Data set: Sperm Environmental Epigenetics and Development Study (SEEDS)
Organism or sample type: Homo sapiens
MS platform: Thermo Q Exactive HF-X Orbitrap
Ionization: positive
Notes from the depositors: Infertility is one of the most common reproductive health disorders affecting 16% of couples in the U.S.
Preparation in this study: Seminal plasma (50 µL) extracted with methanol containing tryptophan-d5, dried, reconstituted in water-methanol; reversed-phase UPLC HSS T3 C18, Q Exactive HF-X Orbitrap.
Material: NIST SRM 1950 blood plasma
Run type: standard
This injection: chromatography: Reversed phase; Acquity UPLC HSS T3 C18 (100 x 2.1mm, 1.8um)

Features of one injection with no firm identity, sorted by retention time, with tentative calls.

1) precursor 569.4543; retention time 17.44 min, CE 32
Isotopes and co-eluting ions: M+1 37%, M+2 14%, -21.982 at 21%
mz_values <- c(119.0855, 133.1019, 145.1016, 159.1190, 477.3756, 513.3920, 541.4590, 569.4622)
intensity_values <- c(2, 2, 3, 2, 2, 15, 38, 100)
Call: Losses from the precursor: CO to 541.4590, C4H8 to 513.3920. Low-mass fragments fit 145.1016 C11H13+, 119.0855 C9H11+.

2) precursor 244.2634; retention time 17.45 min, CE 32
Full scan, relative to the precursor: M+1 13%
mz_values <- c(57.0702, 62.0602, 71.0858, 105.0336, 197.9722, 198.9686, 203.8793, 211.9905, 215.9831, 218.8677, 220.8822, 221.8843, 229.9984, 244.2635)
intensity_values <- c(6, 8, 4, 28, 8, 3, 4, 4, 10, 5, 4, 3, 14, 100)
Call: C15H34NO+; most likely C15H33NO as [M+H]+. No structure assigned.

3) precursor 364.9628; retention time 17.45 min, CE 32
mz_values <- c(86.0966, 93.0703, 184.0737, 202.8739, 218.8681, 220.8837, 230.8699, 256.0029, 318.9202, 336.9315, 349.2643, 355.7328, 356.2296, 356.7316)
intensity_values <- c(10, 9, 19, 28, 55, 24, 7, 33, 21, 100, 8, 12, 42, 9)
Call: Reads as inorganic or metal-containing ion. The spectrum may be mixed.
